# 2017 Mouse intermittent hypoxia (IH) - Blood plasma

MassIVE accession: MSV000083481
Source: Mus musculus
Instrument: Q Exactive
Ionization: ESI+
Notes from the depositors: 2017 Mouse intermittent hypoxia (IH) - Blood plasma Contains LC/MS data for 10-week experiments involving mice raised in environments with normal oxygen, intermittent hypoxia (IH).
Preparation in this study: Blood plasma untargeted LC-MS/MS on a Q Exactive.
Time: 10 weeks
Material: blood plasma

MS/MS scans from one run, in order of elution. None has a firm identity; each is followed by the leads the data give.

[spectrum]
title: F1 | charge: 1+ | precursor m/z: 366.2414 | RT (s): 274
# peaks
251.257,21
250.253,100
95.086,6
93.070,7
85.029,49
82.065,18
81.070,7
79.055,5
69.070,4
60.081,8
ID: Ion formula probably C17H37NO5P+. Some main peaks are unassigned, so the spectrum may be mixed.

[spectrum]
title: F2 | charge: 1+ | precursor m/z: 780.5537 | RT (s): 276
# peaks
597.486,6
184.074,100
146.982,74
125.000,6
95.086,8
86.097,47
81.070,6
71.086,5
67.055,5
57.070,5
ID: A weak lead: PC 36:5, C44H78NO8P, [M+H]+.
Peaks:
- 597.486 C32H70O7P+
- 184.074 C5H15NO4P+
- 125.000 C2H6O4P+
- 95.086 C7H11+
- 86.097 C5H12N+
- 81.070 C6H9+
- 71.086 C5H11+
- 67.055 C5H7+
- 57.070 C4H9+

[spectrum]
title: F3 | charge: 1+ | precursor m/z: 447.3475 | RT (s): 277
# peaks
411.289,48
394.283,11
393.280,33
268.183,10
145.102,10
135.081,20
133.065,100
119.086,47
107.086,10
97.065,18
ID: Ion formula probably C28H47O4+. The call may need more than this one scan.
Peaks:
- 145.102 C11H13+
- 135.081 C9H11O+
- 133.065 C9H9O+
- 119.086 C9H11+
- 107.086 C8H11+
- 97.065 C6H9O+

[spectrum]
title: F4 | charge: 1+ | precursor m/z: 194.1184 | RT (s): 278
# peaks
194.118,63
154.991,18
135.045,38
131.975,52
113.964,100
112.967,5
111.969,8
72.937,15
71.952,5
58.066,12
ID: Ion formula probably C11H16NO2+. This scan alone may not settle the call. Some main peaks are unassigned, so the spectrum may be mixed.

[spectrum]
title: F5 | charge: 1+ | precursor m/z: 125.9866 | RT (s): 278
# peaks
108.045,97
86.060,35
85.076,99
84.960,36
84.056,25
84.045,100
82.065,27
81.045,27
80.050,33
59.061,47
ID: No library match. Formula: undetermined.

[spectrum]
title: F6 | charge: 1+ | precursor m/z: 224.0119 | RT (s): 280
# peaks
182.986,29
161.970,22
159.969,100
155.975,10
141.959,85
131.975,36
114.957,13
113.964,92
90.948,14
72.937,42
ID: Reads as inorganic or metal-containing ion.

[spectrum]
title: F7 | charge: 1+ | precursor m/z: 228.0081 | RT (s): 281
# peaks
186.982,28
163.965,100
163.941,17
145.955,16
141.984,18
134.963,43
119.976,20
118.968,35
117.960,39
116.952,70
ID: Reads as inorganic or metal-containing ion.

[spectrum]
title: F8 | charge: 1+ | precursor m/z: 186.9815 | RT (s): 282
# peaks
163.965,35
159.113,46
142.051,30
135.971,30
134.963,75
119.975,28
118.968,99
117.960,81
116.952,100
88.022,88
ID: Reads as inorganic or metal-containing ion. This scan alone may not settle the call.

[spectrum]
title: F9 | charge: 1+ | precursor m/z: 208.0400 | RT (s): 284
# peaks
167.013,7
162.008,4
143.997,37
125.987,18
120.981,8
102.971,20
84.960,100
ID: Probably not a sample metabolite as such: calcium adduct ion, CaC7H10N3O2+.

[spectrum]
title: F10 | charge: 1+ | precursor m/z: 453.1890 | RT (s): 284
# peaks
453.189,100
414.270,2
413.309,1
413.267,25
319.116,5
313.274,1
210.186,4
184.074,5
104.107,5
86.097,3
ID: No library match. Formula: undetermined. By mass alone: 104.107 C5H14NO+, 86.097 C5H12N+.

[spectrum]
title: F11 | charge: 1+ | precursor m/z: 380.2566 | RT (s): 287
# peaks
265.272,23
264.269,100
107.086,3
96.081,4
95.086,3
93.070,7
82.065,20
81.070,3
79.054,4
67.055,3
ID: Likely the lipid SPBP 18:1;O2 (C18H38NO5P, [M+H]+). Some main peaks are unassigned, so the spectrum may be mixed.

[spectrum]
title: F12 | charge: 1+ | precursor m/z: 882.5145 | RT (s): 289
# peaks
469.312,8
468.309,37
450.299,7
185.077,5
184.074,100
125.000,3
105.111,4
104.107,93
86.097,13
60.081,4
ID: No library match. Formula: undetermined. By mass alone: 104.107 C5H14NO+, 86.097 C5H12N+.

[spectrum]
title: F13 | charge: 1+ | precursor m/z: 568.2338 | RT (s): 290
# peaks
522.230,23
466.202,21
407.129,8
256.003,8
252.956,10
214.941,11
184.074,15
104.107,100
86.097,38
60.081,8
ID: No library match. Formula: undetermined. Precursor loses CH2O2 to 522.230. By mass alone: 104.107 C5H14NO+, 86.097 C5H12N+, 60.081 C3H10N+.

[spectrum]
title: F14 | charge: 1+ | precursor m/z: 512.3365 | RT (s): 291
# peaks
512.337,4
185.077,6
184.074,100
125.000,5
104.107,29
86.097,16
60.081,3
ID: A weak lead: LPC 16:0;O, C24H50NO8P, [M+H]+.
Peaks:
- 512.337 C24H51NO8P+ (precursor)
- 184.074 C5H15NO4P+
- 125.000 C2H6O4P+
- 104.107 C5H14NO+
- 86.097 C5H12N+

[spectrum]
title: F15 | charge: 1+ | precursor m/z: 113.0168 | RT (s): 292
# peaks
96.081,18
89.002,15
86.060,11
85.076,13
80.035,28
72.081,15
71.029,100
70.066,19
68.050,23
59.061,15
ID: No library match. Formula: undetermined.
